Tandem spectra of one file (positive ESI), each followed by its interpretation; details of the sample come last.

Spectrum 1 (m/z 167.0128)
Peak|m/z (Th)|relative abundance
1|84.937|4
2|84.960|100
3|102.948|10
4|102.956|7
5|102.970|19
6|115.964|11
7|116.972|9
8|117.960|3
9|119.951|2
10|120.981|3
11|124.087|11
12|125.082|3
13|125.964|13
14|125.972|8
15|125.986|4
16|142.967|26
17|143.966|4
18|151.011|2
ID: Reads as inorganic or metal-containing ion. Confidence 0.80. Elutes at 7.8 min.

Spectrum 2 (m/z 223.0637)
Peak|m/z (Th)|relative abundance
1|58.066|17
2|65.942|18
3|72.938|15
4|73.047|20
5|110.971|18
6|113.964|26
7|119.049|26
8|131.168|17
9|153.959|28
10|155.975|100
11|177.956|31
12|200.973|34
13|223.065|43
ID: Reads as inorganic or metal-containing ion. A better scan would help confirm this. Confidence 0.78. Elutes at 7.6 min.

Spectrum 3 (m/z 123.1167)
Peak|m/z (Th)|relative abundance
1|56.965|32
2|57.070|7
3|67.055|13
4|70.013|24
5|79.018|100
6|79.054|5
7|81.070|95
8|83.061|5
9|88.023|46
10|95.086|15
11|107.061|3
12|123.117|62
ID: Tentative composition C9H15+. Some main peaks are unassigned, so the spectrum may be mixed. Elutes at 7.5 min.

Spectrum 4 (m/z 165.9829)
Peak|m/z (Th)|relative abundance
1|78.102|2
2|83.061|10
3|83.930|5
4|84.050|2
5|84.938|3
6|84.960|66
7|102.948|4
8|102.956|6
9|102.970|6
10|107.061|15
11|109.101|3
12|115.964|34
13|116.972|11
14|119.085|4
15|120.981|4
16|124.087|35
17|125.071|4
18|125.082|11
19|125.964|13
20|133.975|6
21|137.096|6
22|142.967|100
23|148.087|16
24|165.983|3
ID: Reads as inorganic or metal-containing ion. Confidence 0.80. Elutes at 7.8 min.

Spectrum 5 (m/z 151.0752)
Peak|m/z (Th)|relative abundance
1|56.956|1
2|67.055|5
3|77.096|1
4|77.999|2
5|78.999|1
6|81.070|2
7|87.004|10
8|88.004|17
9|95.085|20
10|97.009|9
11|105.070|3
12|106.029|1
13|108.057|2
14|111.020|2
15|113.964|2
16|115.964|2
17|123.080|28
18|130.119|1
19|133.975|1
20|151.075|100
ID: Composition C9H11O2+; not identified further. A better scan would help confirm this. Confidence 0.97. Elutes at 7.4 min.
Annotated peaks: m/z 151.075 C9H11O2+ (precursor) | m/z 123.080 C8H11O+ | m/z 105.070 C8H9+ | m/z 95.085 C7H11+ | m/z 81.070 C6H9+ | m/z 67.055 C5H7+

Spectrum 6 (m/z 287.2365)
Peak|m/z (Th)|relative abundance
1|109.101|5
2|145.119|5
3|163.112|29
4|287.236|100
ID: C20H31O+; most likely C20H30O as [M+H]+. No structure assigned. Confidence 0.72. Elutes at 7.7 min.
Annotated peaks: m/z 287.236 C20H31O+ (precursor) | m/z 163.112 C11H15O+ | m/z 109.101 C8H13+
Chance of each structure for C20H30O [M+H]+: CC12CC3C4(CCC5C(C)(C)CCCC5(C)C34C1)CC2=O, p=0.14 | C=CC1(C)CCC2(C)C(CCC3(C)C(=C)C(=O)CCC32)C1, p=0.05 | other, p=0.81

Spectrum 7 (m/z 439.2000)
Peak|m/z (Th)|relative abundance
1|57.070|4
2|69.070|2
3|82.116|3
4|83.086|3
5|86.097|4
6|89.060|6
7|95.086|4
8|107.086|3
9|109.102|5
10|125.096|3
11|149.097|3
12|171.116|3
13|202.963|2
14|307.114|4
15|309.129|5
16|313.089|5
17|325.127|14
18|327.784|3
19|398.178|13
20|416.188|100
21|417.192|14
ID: Low-mass fragments fit 109.102 C8H13+, 89.060 C4H9O2+. Elutes at 7.5 min.

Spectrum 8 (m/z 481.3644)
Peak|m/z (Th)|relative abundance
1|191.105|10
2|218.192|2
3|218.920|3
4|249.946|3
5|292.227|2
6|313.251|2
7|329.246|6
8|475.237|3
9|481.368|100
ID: Tentative composition C30H50NaO3+. A better scan would help confirm this. Confidence 0.78. Elutes at 7.4 min.
Annotated peaks: m/z 481.368 C30H50NaO3+ (precursor) | m/z 329.246 C20H34NaO2+ | m/z 313.251 C20H34NaO+ | m/z 191.105 C10H16NaO2+

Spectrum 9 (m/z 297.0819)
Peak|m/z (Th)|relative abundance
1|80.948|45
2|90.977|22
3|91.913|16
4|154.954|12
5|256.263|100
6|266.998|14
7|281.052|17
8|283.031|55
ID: Reads as metal adduct ion. A better scan would help confirm this. Confidence 0.75. Elutes at 7.6 min.

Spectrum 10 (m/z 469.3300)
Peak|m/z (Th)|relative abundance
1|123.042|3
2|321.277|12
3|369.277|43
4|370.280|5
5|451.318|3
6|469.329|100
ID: C28H46NaO4+; most likely C28H46O4 as [M+Na]+. No structure assigned. Confidence 0.74. Elutes at 7.6 min.
Annotated peaks: m/z 469.329 C28H46NaO4+ (precursor) | m/z 451.318 C28H44NaO3+ | m/z 369.277 C23H38NaO2+ | m/z 321.277 C19H38NaO2+ | m/z 123.042 C5H8NaO2+

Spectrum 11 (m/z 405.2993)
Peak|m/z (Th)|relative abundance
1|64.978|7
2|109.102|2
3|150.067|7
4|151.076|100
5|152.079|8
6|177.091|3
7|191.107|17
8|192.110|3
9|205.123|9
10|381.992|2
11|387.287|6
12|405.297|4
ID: Likely 11'-Carboxy-gamma-chromanol, Cc1c(O)cc2c(c1C)OC(C)(CCCC(C)CCCC(C)CCC(=O)O)CC2 or a close isomer (C25H40O4, [M+H]+). Likely class: Prenol lipids. Confidence 0.71. Elutes at 7.4 min.
Annotated peaks: m/z 405.297 C25H41O4+ (precursor) | m/z 205.123 C13H17O2+ | m/z 191.107 C12H15O2+ | m/z 151.076 C9H11O2+
Chance of each structure for C25H40O4 [M+H]+: 11'-Carboxy-gamma-chromanol, Cc1c(O)cc2c(c1C)OC(C)(CCCC(C)CCCC(C)CCC(=O)O)CC2, p=0.71 | other, p=0.29

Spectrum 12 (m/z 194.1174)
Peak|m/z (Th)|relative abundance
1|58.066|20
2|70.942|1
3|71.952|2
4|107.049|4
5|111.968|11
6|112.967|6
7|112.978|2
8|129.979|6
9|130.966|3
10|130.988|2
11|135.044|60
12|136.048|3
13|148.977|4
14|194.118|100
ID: C11H16NO2+; most likely C11H16NO2 as [M]+. No structure assigned. Confidence 0.74. Elutes at 7.7 min.
Annotated peaks: m/z 194.118 C11H16NO2+ (precursor) | m/z 135.044 C8H7O2+ | m/z 107.049 C7H7O+ | m/z 58.066 C3H8N+
Chance of each structure for C11H16NO2 [M]+: (4-carboxyphenyl)methyl-trimethylazanium, C[N+](C)(C)Cc1ccc(C(=O)O)cc1, p=0.53 | other, p=0.47

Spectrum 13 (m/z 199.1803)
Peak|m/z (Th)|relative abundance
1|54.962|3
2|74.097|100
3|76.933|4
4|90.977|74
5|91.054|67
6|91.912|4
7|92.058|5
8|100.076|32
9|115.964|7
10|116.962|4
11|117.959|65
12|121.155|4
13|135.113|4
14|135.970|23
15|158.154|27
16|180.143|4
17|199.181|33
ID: Tentative composition C11H23N2O+. Confidence 0.61. Elutes at 7.7 min.
Annotated peaks: m/z 199.181 C11H23N2O+ (precursor) | m/z 158.154 C9H20NO+ | m/z 100.076 C5H10NO+ | m/z 91.054 C7H7+ | m/z 74.097 C4H12N+
Chance of each structure for C11H22N2O [M+H]+: 3-cyclohexyl-1,1-diethylurea, CCN(CC)C(=O)NC1CCCCC1, p=0.49 | other, p=0.51

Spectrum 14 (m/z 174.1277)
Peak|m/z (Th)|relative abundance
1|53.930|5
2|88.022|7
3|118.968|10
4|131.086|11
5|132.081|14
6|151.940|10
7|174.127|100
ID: C12H16N+; most likely C12H15N as [M+H]+. No structure assigned. Elutes at 7.7 min.

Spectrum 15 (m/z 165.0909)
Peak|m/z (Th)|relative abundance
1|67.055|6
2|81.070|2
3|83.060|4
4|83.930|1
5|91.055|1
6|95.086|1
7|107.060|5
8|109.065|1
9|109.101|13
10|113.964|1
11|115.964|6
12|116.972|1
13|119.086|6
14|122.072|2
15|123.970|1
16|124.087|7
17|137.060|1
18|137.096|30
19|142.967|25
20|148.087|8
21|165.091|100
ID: C10H13O2+; most likely C10H12O2 as [M+H]+. No structure assigned. Confidence 0.72. Elutes at 7.6 min.
Annotated peaks: m/z 165.091 C10H13O2+ (precursor) | m/z 137.096 C9H13O+ | m/z 119.086 C9H11+ | m/z 109.101 C8H13+ | m/z 95.086 C7H11+ | m/z 81.070 C6H9+ | m/z 67.055 C5H7+
Chance of each structure for C10H12O2 [M+H]+: Duroquinone, CC1=C(C)C(=O)C(C)=C(C)C1=O, p=0.62 | CC1=C2CCC(C)C=C2OC1=O, p=0.04 | other, p=0.34

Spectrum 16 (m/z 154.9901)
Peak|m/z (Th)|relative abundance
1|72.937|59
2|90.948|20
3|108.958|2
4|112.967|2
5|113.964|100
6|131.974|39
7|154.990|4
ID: Reads as inorganic or metal-containing ion. Confidence 0.80. Elutes at 7.5 min.

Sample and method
Sample origin: Rattus norvegicus
MS platform: Q Exactive
Preparation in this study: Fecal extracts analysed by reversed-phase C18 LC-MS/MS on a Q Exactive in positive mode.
Treatment: prebiotic diet
Material: feces
Setting: normal light-dark cycle
Dataset: ONR Primary - Rat - fecal
Repository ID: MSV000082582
